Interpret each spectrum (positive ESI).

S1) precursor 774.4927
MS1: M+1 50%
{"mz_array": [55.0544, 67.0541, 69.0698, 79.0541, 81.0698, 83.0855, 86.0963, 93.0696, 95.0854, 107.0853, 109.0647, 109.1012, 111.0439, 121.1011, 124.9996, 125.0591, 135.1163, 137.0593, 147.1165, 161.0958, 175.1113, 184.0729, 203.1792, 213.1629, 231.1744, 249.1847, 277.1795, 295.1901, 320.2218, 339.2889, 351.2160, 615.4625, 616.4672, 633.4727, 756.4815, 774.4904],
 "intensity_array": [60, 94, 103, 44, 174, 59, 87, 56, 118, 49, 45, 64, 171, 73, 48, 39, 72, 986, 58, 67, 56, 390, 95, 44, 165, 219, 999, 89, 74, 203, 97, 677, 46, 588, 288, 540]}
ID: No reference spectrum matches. No formula scored well. Neutral losses: H2O to 756.4815, C2H8NO4P to 633.4727. Fragments with one fitting formula: 147.1165 C11H15+, 135.1163 C10H15+, 109.1012 C8H13+, 95.0854 C7H11+, 93.0696 C7H9+, 86.0963 C5H12N+, 83.0855 C6H11+, 81.0698 C6H9+, 69.0698 C5H9+, 67.0541 C5H7+, 55.0544 C4H7+. RT 6.4 min. Energy setting: 32.

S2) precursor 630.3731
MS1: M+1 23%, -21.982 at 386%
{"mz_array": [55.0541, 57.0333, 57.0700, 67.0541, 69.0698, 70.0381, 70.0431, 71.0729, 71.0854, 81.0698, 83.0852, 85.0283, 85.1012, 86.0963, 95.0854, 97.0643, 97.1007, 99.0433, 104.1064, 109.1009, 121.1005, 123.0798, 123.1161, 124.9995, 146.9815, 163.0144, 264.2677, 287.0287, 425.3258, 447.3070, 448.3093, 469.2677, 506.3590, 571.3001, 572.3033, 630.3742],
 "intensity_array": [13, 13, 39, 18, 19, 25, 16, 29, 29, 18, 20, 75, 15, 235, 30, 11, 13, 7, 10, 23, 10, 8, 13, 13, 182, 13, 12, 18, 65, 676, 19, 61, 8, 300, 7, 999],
 "annotation": ["", "", "C4H9+", "", "", "", "", "", "C5H11+", "", "", "C4H5O2+", "", "C5H12N+", "C7H11+", "", "", "", "", "", "", "", "", "", "C2H5NaO4P+", "", "", "", "", "", "", "C23H43NaO6P+ (loss of C7H15NO3)", "", "C27H49NaO9P+ (loss of C3H9N)", "", "precursor"]}
ID: A weak lead: PC 22:1;O, C30H58NO9P, [M+Na]+. RT 6.3 min. Energy setting: 32.

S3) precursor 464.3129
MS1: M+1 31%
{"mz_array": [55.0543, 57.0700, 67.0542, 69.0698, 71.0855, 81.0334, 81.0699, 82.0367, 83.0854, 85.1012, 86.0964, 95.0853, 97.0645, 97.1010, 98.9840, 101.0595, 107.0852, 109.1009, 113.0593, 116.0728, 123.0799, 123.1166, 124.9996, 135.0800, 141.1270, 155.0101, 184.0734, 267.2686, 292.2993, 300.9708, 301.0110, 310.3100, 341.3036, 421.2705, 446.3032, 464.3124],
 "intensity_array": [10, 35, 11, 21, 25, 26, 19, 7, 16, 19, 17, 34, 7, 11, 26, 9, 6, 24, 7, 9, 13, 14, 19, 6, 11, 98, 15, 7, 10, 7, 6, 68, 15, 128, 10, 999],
 "annotation": ["C4H7+", "C4H9+", "C5H7+", "C5H9+", "C5H11+", "C5H5O+", "C6H9+", "", "C6H11+", "C6H13+", "C5H12N+", "C7H11+", "C6H9O+", "C7H13+", "H4O4P+", "C5H9O2+", "C8H11+", "C8H13+", "C6H9O2+", "", "", "", "C2H6O4P+", "C9H11O+", "C9H17O+", "C3H8O5P+", "C5H15NO4P+", "C18H35O+ (loss of C5H12NO5P)", "C20H38N+ (loss of C3H9O6P)", "", "", "C20H40NO+ (loss of C3H7O5P)", "C21H41O3+ (loss of C2H6NO3P)", "C21H42O6P+ (loss of C2H5N)", "C23H45NO5P+ (loss of H2O)", "precursor"]}
ID: A weak lead: LPE 18:0, C23H48NO7P, [M+H-H2O]+. RT 6.4 min. Energy setting: 32.

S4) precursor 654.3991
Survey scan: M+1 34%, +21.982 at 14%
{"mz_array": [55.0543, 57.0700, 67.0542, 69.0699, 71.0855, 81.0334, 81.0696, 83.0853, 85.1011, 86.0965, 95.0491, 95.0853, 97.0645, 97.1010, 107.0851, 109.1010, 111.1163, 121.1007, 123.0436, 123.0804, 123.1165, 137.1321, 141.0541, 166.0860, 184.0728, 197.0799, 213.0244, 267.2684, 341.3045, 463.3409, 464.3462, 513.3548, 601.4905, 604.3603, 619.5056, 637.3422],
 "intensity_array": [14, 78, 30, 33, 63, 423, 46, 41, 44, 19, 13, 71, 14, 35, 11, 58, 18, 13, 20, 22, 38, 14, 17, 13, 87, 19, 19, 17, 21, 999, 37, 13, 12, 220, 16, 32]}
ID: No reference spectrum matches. Candidate ion formulas, none certain: C31H61NO11P+ (97% of fragment height); C38H56NO8+ (97% of fragment height). Fragments with one fitting formula: 109.1010 C8H13+, 95.0853 C7H11+, 71.0855 C5H11+, 57.0700 C4H9+. RT 6.4 min. Energy setting: 32.

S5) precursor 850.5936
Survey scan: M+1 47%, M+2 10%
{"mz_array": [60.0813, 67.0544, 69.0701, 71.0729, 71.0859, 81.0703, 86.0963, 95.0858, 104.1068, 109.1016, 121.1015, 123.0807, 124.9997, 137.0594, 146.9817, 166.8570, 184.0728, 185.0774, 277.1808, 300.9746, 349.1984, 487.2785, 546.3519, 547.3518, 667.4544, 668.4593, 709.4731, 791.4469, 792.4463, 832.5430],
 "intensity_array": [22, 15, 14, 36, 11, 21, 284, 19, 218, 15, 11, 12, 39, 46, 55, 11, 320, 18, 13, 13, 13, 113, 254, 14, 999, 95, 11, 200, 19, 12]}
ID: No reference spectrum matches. No formula scored well. Fragments with one fitting formula: 104.1068 C5H14NO+, 86.0963 C5H12N+. Commonly read as 104.1068 (choline), though other structures fit. RT 6.3 min. Energy setting: 32.

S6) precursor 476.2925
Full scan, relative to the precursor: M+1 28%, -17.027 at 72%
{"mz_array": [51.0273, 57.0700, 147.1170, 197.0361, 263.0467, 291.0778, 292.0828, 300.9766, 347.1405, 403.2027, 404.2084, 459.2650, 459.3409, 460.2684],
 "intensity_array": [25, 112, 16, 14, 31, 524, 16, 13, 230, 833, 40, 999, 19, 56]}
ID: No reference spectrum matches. Candidate ion formulas, none certain: C27H43NO4P+ (84% of fragment height); C29H38N3O3+ (86% of fragment height). Neutral losses: NH3 to 459.2650. Fragments with one fitting formula: 57.0700 C4H9+. RT 6.4 min. Energy setting: 32.

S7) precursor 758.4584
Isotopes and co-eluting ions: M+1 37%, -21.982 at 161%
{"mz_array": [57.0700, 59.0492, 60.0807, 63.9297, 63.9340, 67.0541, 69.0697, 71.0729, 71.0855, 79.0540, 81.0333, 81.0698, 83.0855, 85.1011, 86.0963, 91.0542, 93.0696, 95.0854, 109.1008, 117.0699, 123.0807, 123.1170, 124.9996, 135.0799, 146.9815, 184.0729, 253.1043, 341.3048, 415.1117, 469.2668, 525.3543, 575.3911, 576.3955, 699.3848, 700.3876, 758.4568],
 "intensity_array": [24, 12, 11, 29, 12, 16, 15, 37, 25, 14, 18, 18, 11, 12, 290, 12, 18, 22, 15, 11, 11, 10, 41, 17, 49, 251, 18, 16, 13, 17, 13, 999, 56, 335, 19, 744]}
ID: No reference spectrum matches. Candidate ion formulas, none certain: C37H70NNaO11P+ (97% of fragment height). Neutral losses: C3H9N to 699.3848. Fragments with one fitting formula: 86.0963 C5H12N+. RT 6.4 min. Energy setting: 32.

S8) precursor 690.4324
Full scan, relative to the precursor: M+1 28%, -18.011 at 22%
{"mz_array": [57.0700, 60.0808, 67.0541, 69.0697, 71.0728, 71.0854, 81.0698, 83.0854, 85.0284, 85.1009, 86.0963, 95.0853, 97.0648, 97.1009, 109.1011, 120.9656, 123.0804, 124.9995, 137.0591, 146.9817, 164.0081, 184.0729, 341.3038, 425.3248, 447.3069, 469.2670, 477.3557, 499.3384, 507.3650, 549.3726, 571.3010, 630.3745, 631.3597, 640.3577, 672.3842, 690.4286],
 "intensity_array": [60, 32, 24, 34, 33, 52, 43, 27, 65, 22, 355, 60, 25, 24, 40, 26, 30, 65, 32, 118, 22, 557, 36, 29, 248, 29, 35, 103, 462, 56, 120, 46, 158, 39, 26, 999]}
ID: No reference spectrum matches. No formula scored well. Neutral losses: C3H9N to 631.3597. Fragments with one fitting formula: 109.1011 C8H13+, 95.0853 C7H11+, 86.0963 C5H12N+, 85.0284 C4H5O2+, 81.0698 C6H9+, 71.0854 C5H11+, 69.0697 C5H9+, 60.0808 C3H10N+, 57.0700 C4H9+. RT 6.4 min. Energy setting: 32.

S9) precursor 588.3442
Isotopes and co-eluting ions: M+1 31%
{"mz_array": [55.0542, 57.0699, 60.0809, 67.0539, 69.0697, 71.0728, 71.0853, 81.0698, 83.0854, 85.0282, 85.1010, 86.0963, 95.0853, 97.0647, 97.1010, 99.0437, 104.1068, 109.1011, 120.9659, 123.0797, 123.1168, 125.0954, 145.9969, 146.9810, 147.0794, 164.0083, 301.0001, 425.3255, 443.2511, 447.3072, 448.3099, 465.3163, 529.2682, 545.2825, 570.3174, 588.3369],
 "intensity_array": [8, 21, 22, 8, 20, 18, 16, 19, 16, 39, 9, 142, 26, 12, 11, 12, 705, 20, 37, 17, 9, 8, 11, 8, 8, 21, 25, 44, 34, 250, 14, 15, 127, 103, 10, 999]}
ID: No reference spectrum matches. No formula scored well. Neutral losses: C3H9N to 529.2682. Fragments with one fitting formula: 104.1068 C5H14NO+, 86.0963 C5H12N+, 85.0282 C4H5O2+. Commonly read as 104.1068 (choline), 86.0963 (leucine or isoleucine immonium), though other structures fit. RT 6.4 min. Energy setting: 32.

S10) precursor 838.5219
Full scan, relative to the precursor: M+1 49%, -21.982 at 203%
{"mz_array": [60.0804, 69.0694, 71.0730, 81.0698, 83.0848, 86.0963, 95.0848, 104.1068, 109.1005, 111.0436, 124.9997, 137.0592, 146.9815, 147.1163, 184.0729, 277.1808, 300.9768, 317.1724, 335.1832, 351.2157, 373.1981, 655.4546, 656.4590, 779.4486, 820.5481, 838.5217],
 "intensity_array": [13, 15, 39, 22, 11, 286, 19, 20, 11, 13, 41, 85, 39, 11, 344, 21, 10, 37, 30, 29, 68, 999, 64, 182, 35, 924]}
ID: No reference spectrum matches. No formula scored well. Neutral losses: C3H9N to 779.4486. Fragments with one fitting formula: 86.0963 C5H12N+. RT 6.4 min. Energy setting: 32.

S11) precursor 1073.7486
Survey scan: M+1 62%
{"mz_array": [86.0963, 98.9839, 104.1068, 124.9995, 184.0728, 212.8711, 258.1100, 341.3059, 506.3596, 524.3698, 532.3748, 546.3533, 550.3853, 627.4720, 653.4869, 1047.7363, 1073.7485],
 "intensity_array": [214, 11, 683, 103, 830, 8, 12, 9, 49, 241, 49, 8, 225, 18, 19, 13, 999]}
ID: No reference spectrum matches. No formula scored well. Fragments with one fitting formula: 104.1068 C5H14NO+, 86.0963 C5H12N+. Commonly read as 104.1068 (choline), though other structures fit. RT 6.4 min. Energy setting: 32.

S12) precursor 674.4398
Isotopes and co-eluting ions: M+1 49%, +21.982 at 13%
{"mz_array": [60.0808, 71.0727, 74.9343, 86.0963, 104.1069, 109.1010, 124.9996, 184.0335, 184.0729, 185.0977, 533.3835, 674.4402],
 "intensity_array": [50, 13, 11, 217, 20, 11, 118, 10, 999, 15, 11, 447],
 "annotation": ["C3H10N+", "", "", "C5H12N+", "", "", "C2H6O4P+", "", "C5H15NO4P+", "", "", "precursor"]}
ID: Ion formula probably C35H65NO9P+. RT 6.4 min. Energy setting: 32.

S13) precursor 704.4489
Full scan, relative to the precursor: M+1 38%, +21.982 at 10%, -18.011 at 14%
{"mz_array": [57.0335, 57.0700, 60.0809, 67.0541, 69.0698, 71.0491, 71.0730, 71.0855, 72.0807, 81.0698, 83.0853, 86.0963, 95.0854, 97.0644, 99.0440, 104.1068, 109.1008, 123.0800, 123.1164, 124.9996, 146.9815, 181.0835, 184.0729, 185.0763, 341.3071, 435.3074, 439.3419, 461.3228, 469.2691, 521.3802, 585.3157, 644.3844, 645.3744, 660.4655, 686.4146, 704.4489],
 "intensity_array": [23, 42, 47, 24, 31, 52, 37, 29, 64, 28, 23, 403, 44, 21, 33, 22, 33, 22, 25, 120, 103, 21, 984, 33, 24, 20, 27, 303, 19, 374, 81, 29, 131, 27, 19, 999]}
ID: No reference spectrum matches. No formula scored well. Neutral losses: C3H9N to 645.3744. Fragments with one fitting formula: 86.0963 C5H12N+, 72.0807 C4H10N+. RT 6.4 min. Energy setting: 32.

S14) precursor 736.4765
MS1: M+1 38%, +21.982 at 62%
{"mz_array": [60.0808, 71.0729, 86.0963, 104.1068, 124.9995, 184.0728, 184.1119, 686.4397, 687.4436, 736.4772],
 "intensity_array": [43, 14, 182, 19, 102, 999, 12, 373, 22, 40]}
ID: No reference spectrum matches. Candidate ion formulas, none certain: C37H71NO11P+ (100% of fragment height). Fragments with one fitting formula: 86.0963 C5H12N+. RT 6.4 min. Energy setting: 32.

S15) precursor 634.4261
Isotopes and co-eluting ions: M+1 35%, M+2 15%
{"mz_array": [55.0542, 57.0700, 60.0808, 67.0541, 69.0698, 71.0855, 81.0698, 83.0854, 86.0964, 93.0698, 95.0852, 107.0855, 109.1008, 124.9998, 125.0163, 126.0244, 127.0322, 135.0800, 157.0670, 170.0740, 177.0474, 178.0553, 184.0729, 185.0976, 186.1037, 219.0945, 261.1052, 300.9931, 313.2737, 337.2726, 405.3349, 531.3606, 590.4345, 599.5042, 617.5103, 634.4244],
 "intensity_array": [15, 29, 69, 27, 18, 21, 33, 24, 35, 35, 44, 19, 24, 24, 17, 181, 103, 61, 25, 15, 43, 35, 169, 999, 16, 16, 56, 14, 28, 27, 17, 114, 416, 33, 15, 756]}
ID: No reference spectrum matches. No formula scored well. Neutral losses: CO2 to 590.4345. Fragments with one fitting formula: 60.0808 C3H10N+. RT 6.4 min. Energy setting: 32.

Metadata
Organism or sample type: Mus musculus
MS platform: Thermo Q Exactive HF hybrid Orbitrap
Material: liver
Medium: standard chow diet
Project: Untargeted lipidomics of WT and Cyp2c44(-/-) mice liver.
